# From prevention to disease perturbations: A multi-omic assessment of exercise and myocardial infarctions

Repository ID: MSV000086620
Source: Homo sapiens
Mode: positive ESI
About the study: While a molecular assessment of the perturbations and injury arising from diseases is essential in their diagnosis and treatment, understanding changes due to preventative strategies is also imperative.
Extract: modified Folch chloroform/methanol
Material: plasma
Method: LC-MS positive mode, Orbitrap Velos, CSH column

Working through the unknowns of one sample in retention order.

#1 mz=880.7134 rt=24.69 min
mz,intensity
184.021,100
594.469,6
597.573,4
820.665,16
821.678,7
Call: Tentative composition C52H99NO7P+. This scan alone may not settle the call.

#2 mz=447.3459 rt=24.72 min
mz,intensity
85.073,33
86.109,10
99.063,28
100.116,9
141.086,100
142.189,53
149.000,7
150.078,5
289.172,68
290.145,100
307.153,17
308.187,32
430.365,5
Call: Tentative composition C28H47O4+. Some main peaks are unassigned, so the spectrum may be mixed.

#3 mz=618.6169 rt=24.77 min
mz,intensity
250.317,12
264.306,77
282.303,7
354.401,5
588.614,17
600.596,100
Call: The ion is C41H80NO2+. This scan alone may not settle the call. Some main peaks are unassigned, so the spectrum may be mixed.

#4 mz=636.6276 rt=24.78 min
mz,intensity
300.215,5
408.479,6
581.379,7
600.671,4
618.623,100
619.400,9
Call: Tentative composition C41H82NO3+.

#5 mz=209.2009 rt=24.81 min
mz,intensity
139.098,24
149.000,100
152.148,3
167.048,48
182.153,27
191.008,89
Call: The ion is C13H25N2+. This scan alone may not settle the call. Some main peaks are unassigned, so the spectrum may be mixed.

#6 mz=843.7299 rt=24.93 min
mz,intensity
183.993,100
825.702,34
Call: Tentative composition C49H100N2O6P+. This scan alone may not settle the call.

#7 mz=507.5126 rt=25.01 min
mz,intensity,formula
95.085,13,C7H11+
97.101,10,C7H13+
109.101,10,C8H13+
111.117,7,C8H15+
123.117,7,C9H15+
135.117,4,C10H15+
137.133,4,C10H17+
139.112,4,C9H15O+
149.132,4,C11H17+
153.127,4,C10H17O+
433.440,3,C30H57O+ (loss of C4H10O)
453.466,48,C30H61O2+ (loss of C4H6)
454.470,13,
507.513,100,C34H67O2+ precursor
Call: Tentative composition C34H67O2+.

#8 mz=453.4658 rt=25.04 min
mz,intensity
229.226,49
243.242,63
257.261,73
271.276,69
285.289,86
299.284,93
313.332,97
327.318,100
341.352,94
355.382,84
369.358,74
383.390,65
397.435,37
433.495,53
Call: Tentative composition C30H61O2+. Some main peaks are unassigned, so the spectrum may be mixed.

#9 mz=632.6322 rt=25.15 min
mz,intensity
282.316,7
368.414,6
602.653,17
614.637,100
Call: Tentative composition C42H82NO2+. This scan alone may not settle the call. Some main peaks are unassigned, so the spectrum may be mixed.

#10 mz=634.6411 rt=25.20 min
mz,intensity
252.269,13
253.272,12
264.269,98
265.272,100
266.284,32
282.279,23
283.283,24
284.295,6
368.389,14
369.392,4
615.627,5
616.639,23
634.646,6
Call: Reads as inorganic or metal-containing ion. This scan alone may not settle the call.

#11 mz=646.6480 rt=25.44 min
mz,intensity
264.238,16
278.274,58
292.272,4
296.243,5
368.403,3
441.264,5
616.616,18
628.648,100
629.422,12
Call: Tentative composition C43H84NO2+. This scan alone may not settle the call. Some main peaks are unassigned, so the spectrum may be mixed.

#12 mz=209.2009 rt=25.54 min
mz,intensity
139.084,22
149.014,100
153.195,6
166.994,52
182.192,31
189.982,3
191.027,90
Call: The ion is C13H25N2+. This scan alone may not settle the call. Some main peaks are unassigned, so the spectrum may be mixed.

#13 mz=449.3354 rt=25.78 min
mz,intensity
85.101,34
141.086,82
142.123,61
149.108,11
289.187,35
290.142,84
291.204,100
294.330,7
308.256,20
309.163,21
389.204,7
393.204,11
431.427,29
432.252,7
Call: Fragments with one fitting formula: 149.108 C9H13N2+, 142.123 C8H16NO+, 85.101 C6H13+.

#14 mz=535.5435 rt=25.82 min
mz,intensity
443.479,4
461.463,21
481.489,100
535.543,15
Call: Tentative composition C36H71O2+. This scan alone may not settle the call. Some main peaks are unassigned, so the spectrum may be mixed.

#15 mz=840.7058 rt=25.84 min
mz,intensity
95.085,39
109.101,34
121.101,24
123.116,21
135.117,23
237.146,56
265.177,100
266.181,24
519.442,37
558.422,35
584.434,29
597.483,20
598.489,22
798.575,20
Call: The ion is C53H94NO6+.

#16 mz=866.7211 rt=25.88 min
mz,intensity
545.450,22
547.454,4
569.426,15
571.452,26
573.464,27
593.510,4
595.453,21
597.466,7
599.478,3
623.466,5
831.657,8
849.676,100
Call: Tentative composition C55H96NO6+.

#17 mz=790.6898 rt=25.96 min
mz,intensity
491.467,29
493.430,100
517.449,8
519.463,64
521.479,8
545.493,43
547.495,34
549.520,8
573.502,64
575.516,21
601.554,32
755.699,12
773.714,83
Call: Tentative composition C49H92NO6+.

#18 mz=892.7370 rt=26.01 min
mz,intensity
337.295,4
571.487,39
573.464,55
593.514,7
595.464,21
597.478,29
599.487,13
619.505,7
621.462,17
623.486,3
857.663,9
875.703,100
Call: Tentative composition C57H98NO6+.

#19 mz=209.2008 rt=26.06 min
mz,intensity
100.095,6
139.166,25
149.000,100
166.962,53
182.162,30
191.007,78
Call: The ion is C13H25N2+. This scan alone may not settle the call. Some main peaks are unassigned, so the spectrum may be mixed.

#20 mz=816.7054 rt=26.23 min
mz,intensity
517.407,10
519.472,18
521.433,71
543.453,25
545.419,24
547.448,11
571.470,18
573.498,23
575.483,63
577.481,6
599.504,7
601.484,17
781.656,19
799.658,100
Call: Tentative composition C51H94NO6+. Some main peaks are unassigned, so the spectrum may be mixed.

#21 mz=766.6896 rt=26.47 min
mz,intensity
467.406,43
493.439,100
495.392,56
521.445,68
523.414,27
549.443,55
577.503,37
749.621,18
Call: The ion is C47H92NO6+.

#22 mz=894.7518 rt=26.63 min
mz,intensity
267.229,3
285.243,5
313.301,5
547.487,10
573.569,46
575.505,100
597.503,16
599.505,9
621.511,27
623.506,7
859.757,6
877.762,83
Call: The ion is C57H100NO6+. This scan alone may not settle the call.

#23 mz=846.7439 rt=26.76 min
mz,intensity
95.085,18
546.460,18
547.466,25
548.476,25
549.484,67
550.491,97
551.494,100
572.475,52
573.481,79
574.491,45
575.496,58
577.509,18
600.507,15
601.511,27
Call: The ion is C53H98NO6+. The selected precursor is its M+2 isotope peak.

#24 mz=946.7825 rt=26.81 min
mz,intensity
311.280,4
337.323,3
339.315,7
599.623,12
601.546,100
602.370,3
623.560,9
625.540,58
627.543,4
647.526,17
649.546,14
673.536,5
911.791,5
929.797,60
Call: The ion is C61H104NO6+. This scan alone may not settle the call.

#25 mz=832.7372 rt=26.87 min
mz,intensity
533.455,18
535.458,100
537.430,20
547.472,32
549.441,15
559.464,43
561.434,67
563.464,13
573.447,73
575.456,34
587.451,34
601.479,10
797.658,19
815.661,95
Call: The ion is C52H98NO6+.

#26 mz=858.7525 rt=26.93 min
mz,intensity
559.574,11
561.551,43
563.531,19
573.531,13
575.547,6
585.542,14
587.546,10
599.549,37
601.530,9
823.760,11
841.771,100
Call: Tentative composition C54H100NO6+.

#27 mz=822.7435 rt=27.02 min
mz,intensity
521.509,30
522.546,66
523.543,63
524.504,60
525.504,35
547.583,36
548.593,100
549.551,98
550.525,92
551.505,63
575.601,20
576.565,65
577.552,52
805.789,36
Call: Tentative composition C51H98NO6+. The selected precursor is its M+2 isotope peak.

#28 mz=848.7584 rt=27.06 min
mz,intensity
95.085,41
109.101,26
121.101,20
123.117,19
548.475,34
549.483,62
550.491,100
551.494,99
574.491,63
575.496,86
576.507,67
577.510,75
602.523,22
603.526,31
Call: Tentative composition C53H100NO6+. The selected precursor is its M+2 isotope peak.

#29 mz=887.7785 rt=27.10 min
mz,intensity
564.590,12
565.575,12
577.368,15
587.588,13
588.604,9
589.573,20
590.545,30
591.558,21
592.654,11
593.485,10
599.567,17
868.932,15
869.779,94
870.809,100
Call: Tentative composition C55H103N2O6+. Another ion of the same compound would help confirm this.
